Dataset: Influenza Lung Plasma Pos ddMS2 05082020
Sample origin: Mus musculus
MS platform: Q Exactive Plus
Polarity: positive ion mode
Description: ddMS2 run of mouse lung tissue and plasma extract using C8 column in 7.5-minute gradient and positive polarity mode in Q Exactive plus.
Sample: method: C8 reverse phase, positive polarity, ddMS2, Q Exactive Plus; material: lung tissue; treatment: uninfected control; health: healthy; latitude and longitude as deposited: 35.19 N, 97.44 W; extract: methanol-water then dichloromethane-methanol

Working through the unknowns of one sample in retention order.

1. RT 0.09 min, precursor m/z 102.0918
55.0552: 4;
56.0504: 9 "C3H6N+ (loss of C2H6O)";
56.0585: 9;
57.0344: 5 "C3H5O+ (loss of C2H7N)";
57.0709: 15 "C4H9+ (loss of CH3NO)";
58.0660: 9 "C3H8N+ (loss of C2H4O)";
59.0499: 2;
60.0453: 19 "C2H6NO+ (loss of C3H6)";
72.0452: 9 "C3H6NO+ (loss of C2H6)";
74.0608: 12 "C3H8NO+ (loss of C2H4)";
84.0451: 7;
84.0532: 4;
84.0816: 4;
85.0292: 24;
85.0657: 4;
87.0686: 97;
102.0920: 100 "C5H12NO+ precursor"
Annotation: Best ion formula, uncertain: C5H12NO+. (p = 0.80)

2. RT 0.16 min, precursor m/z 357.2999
55.0552: 67 "C4H7+";
57.0345: 14 "C3H5O+";
57.0708: 44 "C4H9+";
67.0551: 85 "C5H7+";
69.0707: 84 "C5H9+";
70.9631: 9;
71.0863: 30 "C5H11+";
79.0551: 33 "C6H7+";
81.0707: 88 "C6H9+";
83.0500: 8 "C5H7O+";
83.0863: 70 "C6H11+";
85.1020: 13 "C6H13+";
91.0550: 5 "C7H7+";
93.0707: 63 "C7H9+";
95.0863: 93 "C7H11+";
97.0655: 25 "C6H9O+";
97.1019: 42 "C7H13+";
107.0861: 39 "C8H11+";
109.1016: 42 "C8H13+";
111.0808: 11 "C7H11O+";
111.1174: 14 "C8H15+";
121.1018: 80 "C9H13+";
123.1175: 16 "C9H15+";
125.0969: 5 "C8H13O+";
135.1173: 59 "C10H15+";
137.1324: 8 "C10H17+";
149.1332: 26 "C11H17+";
151.1489: 7 "C11H19+";
153.1288: 6 "C10H17O+";
163.1485: 11 "C12H19+ (loss of C9H22O4)";
165.1643: 11 "C12H21+ (loss of C9H20O4)";
177.1651: 9 "C13H21+ (loss of C8H20O4)";
247.2427: 92 "C18H31+ (loss of C3H10O4)";
265.2528: 100;
283.2651: 6 "C18H35O2+ (loss of C3H6O2)";
339.2899: 71 "C21H39O3+ (loss of H2O)"
Annotation: The ion is C21H41O4+. (p = 1.00)

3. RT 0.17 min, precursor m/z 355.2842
55.0551: 34 "C4H7+";
57.0345: 10 "C3H5O+";
57.0708: 30 "C4H9+";
67.0551: 75 "C5H7+";
69.0707: 43 "C5H9+";
71.0864: 24 "C5H11+";
79.0551: 23 "C6H7+";
81.0707: 100 "C6H9+";
83.0863: 33 "C6H11+";
85.1018: 11 "C6H13+";
91.0550: 12 "C7H7+";
93.0706: 23 "C7H9+";
95.0862: 80 "C7H11+";
97.1019: 22 "C7H13+";
99.0812: 8 "C6H11O+";
105.0705: 11 "C8H9+";
107.0858: 20 "C8H11+";
109.1018: 57 "C8H13+";
119.0861: 15 "C9H11+";
121.1017: 31 "C9H13+";
123.1175: 26 "C9H15+";
133.1015: 19 "C10H13+";
135.1174: 16 "C10H15+";
137.1328: 16 "C10H17+";
147.1171: 20 "C11H15+";
149.1329: 14 "C11H17+";
151.1478: 10;
161.1330: 11 "C12H17+ (loss of C9H22O4)";
163.1483: 13 "C12H19+ (loss of C9H20O4)";
165.1642: 11 "C12H21+ (loss of C9H18O4)";
175.1481: 13;
189.1646: 9 "C14H21+ (loss of C7H18O4)";
245.2267: 60;
263.2374: 65 "C18H31O+ (loss of C3H8O3)";
337.2746: 22 "C21H37O3+ (loss of H2O)";
355.2852: 43 "C21H39O4+ precursor"
Annotation: C21H39O4+; most likely C21H38O4 as [M+H]+. No structure assigned. (p = 0.97)

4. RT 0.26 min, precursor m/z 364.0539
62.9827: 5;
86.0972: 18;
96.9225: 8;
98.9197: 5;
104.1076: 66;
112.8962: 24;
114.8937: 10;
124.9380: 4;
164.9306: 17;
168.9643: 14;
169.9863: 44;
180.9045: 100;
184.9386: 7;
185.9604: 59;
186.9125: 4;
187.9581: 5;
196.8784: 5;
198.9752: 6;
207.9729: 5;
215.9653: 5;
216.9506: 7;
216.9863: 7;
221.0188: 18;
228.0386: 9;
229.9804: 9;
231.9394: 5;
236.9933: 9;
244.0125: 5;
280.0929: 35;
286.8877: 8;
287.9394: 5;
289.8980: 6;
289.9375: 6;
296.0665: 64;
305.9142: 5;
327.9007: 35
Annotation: Best ion formula, uncertain: C9H21KNNaO8P+. This ion alone may not settle the call.

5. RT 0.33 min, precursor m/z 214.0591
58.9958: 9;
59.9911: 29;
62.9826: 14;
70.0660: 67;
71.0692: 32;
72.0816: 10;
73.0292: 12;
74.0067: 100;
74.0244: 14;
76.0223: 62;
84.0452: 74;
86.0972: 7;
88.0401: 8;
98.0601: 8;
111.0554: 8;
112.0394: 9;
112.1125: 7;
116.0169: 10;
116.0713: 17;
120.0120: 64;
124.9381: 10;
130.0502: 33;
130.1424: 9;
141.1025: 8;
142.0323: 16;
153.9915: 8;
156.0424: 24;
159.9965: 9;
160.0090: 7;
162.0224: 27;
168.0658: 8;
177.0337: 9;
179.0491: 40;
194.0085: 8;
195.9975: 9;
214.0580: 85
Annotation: Best ion formula, uncertain: C6H13KN3O3+. This ion alone may not settle the call.

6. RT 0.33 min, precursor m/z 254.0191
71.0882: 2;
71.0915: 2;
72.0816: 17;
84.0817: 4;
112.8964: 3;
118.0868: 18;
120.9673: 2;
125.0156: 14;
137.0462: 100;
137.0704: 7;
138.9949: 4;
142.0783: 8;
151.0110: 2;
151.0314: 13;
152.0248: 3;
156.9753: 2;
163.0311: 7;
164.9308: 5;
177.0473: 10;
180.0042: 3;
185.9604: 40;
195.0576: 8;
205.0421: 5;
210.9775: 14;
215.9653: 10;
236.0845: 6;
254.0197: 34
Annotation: Not annotated.

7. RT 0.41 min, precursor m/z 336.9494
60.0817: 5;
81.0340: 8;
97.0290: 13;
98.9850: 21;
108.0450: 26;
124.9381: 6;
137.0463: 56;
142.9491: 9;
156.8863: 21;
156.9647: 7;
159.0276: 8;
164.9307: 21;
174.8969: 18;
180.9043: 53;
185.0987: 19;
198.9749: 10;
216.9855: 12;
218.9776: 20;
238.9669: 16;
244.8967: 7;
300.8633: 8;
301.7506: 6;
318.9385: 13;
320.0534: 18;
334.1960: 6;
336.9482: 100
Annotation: Reads as inorganic or metal-containing ion. (p = 0.65)

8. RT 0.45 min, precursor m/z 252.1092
67.0551: 2;
70.0660: 50 "C4H8N+ (loss of C6H6N4O3)";
84.0454: 3;
84.0816: 4 "C5H10N+ (loss of C5H4N4O3)";
86.0973: 4;
104.1077: 3;
106.0507: 2;
116.0712: 100 "C5H10NO2+ (loss of C5H4N4O)";
125.0154: 8;
126.0224: 7;
136.0622: 73 "C5H6N5+ (loss of C5H8O3)";
137.0460: 7 "C5H5N4O+ (loss of C5H9NO2)";
165.0094: 2;
172.9528: 3;
207.0577: 4;
210.9601: 4;
224.0839: 2;
228.9739: 3;
252.1062: 4
Annotation: [M+H]+ of C10H13N5O3; a weak lead is Deoxyadenosine, Nc1ncnc2c1ncn2C1CC(O)C(CO)O1 or something close to it. (p = 0.61).
Ranked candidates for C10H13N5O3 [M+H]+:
39% Deoxyadenosine, Nc1ncnc2c1ncn2C1CC(O)C(CO)O1
3% 5'-deoxyadenosine, CC1OC(n2cnc3c(N)ncnc32)C(O)C1O
58% not listed

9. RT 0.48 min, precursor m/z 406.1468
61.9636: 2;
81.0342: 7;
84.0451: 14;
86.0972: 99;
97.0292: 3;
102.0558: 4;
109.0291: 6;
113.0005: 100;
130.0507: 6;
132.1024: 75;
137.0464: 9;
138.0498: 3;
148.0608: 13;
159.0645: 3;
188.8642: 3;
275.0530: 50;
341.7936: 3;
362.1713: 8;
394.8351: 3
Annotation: Candidate ion formulas, none certain: C18H25NNaO8+ (score 0.59, explains 77%). If right, neutral C18H25NO8, [M+Na]+. If C18H25NNaO8+: fragments: 275.0530 C12H12NaO6+, 148.0608 C5H10NO4+, 132.1024 C6H14NO2+, 130.0507 C5H8NO3+, 109.0291 C6H5O2+, 86.0972 C5H12N+, 84.0451 C4H6NO+, 81.0342 C5H5O+.

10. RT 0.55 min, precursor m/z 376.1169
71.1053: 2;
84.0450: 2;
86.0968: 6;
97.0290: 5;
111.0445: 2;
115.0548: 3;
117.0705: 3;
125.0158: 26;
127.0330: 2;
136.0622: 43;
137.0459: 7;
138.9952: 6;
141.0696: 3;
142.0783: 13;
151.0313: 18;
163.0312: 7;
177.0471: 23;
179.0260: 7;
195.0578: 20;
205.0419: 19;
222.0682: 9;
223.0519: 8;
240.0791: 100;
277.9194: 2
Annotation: Fragments with one fitting formula: 97.0290 C5H5O2+, 86.0968 C5H12N+.

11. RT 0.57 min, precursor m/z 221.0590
57.0708: 3;
67.0550: 4 "C5H7+ (loss of C5H3ClN4)";
69.0707: 4;
79.0551: 3 "C6H7+ (loss of C4H3ClN4)";
81.0707: 6 "C6H9+ (loss of C4HClN4)";
90.0379: 6;
90.0558: 11;
91.0542: 6 "C7H7+ (loss of C3H3ClN4)";
91.0600: 5;
93.0706: 3 "C7H9+ (loss of C3HClN4)";
95.0864: 4;
104.1078: 9;
105.0707: 3 "C8H9+ (loss of C2HClN4)";
107.0497: 4;
107.0608: 4 "C6H7N2+ (loss of C4H3ClN2)";
108.0688: 22 "C6H8N2+•";
119.0497: 4;
119.0859: 3;
125.0794: 3;
130.0656: 19 "C9H8N+ (loss of CH2ClN3)";
132.0449: 11;
135.0684: 3;
136.0760: 14 "C6H8N4+•";
157.0765: 10 "C10H9N2+ (loss of HClN2)";
158.0605: 23 "C8H6N4+•";
175.0872: 40;
185.0831: 26 "C10H9N4+ (loss of HCl)";
185.1004: 4;
186.0906: 50 "C10H10N4+•";
193.0978: 29;
195.9374: 7;
197.9523: 18;
203.0827: 7;
203.1113: 6;
215.9642: 5;
221.0594: 100 "C10H10ClN4+ precursor"
Annotation: C10H10ClN4+; most likely C10H9ClN4 as [M+H]+. No structure assigned. A better scan would help confirm this. (p = 0.74)

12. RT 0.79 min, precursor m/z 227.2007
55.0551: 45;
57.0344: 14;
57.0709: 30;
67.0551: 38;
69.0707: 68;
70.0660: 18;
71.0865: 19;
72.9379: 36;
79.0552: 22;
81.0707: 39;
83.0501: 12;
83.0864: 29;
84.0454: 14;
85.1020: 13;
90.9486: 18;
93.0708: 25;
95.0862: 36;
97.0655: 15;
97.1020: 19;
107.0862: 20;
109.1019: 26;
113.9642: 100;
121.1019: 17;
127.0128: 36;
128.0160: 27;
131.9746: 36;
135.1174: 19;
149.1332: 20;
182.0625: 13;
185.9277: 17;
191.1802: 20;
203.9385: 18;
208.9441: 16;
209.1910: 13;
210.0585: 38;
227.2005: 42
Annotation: Losses from the precursor: H2O to 209.1910, 2 H2O to 191.1802. Fragments with one fitting formula: 109.1019 C8H13+, 97.1020 C7H13+, 97.0655 C6H9O+, 95.0862 C7H11+, 85.1020 C6H13+, 83.0864 C6H11+, 83.0501 C5H7O+, 81.0707 C6H9+, 71.0865 C5H11+, 69.0707 C5H9+, 67.0551 C5H7+, 57.0709 C4H9+, 57.0344 C3H5O+, 55.0551 C4H7+.

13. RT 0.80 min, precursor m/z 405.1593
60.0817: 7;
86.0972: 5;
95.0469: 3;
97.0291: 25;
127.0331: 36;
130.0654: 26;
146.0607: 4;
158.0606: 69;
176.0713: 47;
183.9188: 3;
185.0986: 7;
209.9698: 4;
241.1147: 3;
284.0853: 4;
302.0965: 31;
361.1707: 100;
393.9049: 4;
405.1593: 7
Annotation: Candidate ion formulas, none certain: C19H25N4O4S+ (score 0.69, explains 89%). If right, neutral C19H24N4O4S, [M+H]+. If C19H25N4O4S+: fragment formulas: 361.1707 C18H25N4O2S+, 302.0965 C15H16N3O2S+, 176.0713 C10H10NO2+, 158.0606 C10H8NO+, 130.0654 C9H8N+, 127.0331 C5H7N2S+, 97.0291 C5H5O2+, 86.0972 C5H12N+, 60.0817 C3H10N+. Losses from the precursor: CO2 to 361.1707.

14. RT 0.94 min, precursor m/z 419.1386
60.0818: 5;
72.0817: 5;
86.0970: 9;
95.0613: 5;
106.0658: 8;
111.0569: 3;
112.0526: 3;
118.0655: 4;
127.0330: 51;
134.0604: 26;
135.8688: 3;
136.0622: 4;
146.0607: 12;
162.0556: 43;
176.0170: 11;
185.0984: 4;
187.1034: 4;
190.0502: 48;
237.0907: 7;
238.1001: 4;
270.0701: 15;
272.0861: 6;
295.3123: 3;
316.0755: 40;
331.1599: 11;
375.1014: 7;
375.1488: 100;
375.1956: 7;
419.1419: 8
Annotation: Fragments with one fitting formula: 106.0658 C7H8N+, 86.0970 C5H12N+, 60.0818 C3H10N+.

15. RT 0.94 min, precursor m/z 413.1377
51.9108: 2;
90.0381: 14 "C3H8NS+";
227.8901: 2;
237.1060: 100 "C12H17N2OS+ (loss of C6H8O6)";
243.9624: 2;
268.8915: 4;
394.1513: 2;
413.1391: 42 "C18H25N2O7S+ precursor"
Annotation: C18H25N2O7S+; most likely C18H24N2O7S as [M+H]+. No structure assigned. Likely class: Organooxygen compounds. (p = 0.77).
Ranked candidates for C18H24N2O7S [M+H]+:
28% Cc1cc(OC2OC(C(=O)O)C(O)C(O)C2O)cc(C)c1NC1=NCCCS1
26% Cc1ccc(OC2OC(C(=O)O)C(O)C(O)C2O)c(C)c1NC1=NCCCS1
46% not listed

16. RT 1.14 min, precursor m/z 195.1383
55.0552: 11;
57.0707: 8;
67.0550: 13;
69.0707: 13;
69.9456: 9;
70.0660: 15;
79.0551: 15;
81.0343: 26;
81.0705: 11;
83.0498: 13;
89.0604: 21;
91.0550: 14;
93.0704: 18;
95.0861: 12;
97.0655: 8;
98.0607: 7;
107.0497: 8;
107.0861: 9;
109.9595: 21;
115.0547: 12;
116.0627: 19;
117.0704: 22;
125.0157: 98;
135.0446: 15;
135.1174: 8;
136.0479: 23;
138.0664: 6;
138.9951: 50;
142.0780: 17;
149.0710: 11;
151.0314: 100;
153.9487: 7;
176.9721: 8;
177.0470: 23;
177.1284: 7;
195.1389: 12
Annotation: Fragments with one fitting formula: 138.0664 C6H8N3O+, 135.1174 C10H15+, 107.0861 C8H11+, 107.0497 C7H7O+, 97.0655 C6H9O+, 95.0861 C7H11+, 93.0704 C7H9+, 91.0550 C7H7+, 89.0604 C4H9O2+, 83.0498 C5H7O+, 81.0705 C6H9+, 81.0343 C5H5O+, 79.0551 C6H7+, 69.0707 C5H9+, 67.0550 C5H7+, 57.0707 C4H9+, 55.0552 C4H7+.
